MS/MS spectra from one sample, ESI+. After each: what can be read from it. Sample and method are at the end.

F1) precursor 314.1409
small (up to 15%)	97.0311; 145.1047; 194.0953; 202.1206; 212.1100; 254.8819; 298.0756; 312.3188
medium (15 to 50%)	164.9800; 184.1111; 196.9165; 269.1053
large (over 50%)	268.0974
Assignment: Tentatively Coumarin 314, CCOC(=O)c1cc2cc3c4c(c2oc1=O)CCCN4CCC3 or a related isomer (C18H19NO4, [M+H]+). Estimated probability 0.61. Eluted at 313 s.
Assigned peaks: m/z 184.1111 C13H14N+; m/z 194.0953 C14H12N+; m/z 268.0974 C16H14NO3+ (C2H6O lost)
Candidates for C18H19NO4 [M+H]+, with the chance of each: Coumarin 314, CCOC(=O)c1cc2cc3c4c(c2oc1=O)CCCN4CCC3: 0.44; something else: 0.56

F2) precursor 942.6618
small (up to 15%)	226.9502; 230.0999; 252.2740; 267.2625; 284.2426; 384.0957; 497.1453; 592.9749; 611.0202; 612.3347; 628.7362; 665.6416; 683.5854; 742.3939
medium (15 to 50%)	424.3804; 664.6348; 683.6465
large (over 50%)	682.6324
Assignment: A weak lead: PI-Cer 42:0;O5, C48H96NO14P, [M+H]+. Estimated probability 0.57. Eluted at 438 s.
Assigned peaks: m/z 424.3804 C26H50NO3+; m/z 612.3347 C24H55NO14P+; m/z 664.6348 C46H82NO+; m/z 665.6416 C43H85O4+; m/z 682.6324 C42H84NO5+; m/z 683.6465 C43H88O3P+

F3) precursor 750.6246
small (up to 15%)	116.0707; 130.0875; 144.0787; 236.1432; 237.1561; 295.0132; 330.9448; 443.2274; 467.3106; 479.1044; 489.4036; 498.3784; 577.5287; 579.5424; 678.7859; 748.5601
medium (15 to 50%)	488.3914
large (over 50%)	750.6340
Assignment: Fragments with one fitting formula: 130.0875 C6H12NO2+, 116.0707 C5H10NO2+. Eluted at 450 s.

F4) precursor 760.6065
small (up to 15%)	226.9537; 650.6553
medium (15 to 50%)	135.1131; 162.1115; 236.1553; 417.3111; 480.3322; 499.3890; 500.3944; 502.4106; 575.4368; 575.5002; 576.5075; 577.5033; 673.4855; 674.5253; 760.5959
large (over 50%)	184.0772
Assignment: No annotation. Eluted at 450 s.

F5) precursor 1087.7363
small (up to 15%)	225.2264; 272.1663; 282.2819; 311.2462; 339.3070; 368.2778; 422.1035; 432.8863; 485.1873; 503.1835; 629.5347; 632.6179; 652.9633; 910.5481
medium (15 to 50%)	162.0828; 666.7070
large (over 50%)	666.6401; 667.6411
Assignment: Ion formula probably C54H108N2O17P+. Estimated probability 0.57. Eluted at 459 s.
Assigned peaks: m/z 272.1663 C17H22NO2+; m/z 339.3070 C25H39+; m/z 368.2778 C21H38NO4+; m/z 666.6401 C42H84NO4+
Candidates for C54H107N2O17P [M+H]+, with the chance of each: ZGL1, CCCCCCCCCCCCCCCCCCCCCCC(O)C(=O)NC(COP(=O)(O)OC1C(O)C(O)C(O)C(O)C1OC1OC(CO)C(O)C(O)C1N)C(O)C(O)CCCCCCCCCCCCCC: 0.19; something else: 0.81

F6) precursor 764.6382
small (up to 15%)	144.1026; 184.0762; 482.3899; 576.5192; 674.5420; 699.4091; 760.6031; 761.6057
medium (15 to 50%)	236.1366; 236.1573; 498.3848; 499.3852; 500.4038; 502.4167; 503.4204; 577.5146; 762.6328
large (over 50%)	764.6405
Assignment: Ion formula probably C46H86NO7+. Eluted at 471 s.

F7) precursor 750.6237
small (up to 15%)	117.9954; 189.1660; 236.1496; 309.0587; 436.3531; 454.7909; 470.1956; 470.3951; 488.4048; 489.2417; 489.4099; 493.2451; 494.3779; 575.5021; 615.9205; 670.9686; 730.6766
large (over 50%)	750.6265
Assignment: Ion formula probably C45H84NO7+. Eluted at 483 s.

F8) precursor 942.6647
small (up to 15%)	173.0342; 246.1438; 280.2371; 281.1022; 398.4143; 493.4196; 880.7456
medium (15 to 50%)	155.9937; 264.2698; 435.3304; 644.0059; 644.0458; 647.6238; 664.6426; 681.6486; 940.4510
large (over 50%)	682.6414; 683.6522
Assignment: Likely the lipid PI-Cer 42:0;O5 (C48H96NO14P, [M+H]+). Estimated probability 0.73. Eluted at 484 s.
Assigned peaks: m/z 264.2698 C18H34N+; m/z 281.1022 C14H17O6+; m/z 435.3304 C23H47O7+; m/z 664.6426 C46H82NO+; m/z 683.6522 C43H87O5+

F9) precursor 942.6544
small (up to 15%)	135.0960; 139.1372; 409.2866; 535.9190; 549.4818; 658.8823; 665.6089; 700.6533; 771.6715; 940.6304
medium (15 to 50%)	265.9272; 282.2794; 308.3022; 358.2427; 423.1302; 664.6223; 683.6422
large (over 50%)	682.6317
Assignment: A weak lead: PI-Cer 42:0;O5, C48H96NO14P, [M+H]+. A better scan would help confirm this. Estimated probability 0.68. Eluted at 485 s.
Assigned peaks: m/z 282.2794 C18H36NO+; m/z 664.6223 C42H82NO4+; m/z 682.6317 C42H84NO5+; m/z 771.6715 C46H91O8+

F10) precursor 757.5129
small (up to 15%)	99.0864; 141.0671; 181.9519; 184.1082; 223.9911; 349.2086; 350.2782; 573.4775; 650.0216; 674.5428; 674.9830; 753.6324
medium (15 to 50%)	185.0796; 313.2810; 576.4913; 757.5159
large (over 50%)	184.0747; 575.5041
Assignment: A weak lead: LPS 34:5, C40H70NO9P, [M+NH4]+. Estimated probability 0.52. Eluted at 515 s.
Assigned peaks: m/z 184.1082 C6H19NO3P+; m/z 757.5159 precursor

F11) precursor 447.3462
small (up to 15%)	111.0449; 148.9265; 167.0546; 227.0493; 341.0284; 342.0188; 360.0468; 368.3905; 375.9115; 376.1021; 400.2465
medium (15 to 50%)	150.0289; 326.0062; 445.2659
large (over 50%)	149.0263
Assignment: Ion formula probably C28H47O4+. Some main peaks are unassigned, so the spectrum may be mixed. Eluted at 554 s.

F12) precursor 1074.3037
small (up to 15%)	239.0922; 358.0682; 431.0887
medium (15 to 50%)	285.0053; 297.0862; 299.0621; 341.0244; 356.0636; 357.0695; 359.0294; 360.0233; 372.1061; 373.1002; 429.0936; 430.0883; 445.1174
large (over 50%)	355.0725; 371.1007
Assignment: Reads as siloxane background ion. Estimated probability 0.95. Eluted at 565 s.

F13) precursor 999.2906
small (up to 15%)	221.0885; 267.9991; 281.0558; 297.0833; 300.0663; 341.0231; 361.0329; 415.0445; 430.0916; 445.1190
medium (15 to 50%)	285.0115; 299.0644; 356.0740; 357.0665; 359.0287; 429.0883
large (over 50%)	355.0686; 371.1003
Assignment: Reads as siloxane background ion. Estimated probability 0.95. Eluted at 631 s.

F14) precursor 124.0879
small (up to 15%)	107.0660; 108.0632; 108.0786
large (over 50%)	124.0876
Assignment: Ion formula probably C6H10N3+. A better scan would help confirm this. Eluted at 736 s.

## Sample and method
Mass spectrometer: maXis
Study design: Fungus garden extracts from Trachymyrmex septentrionalis ant colonies were profiled by LC-MS/MS to test an ion identity networking workflow. The design is observational across colonies, with methanol blanks and a standard mix.
This injection: method: reverse phase C18, ESI positive, maXis Q-TOF; run type: blank
Project: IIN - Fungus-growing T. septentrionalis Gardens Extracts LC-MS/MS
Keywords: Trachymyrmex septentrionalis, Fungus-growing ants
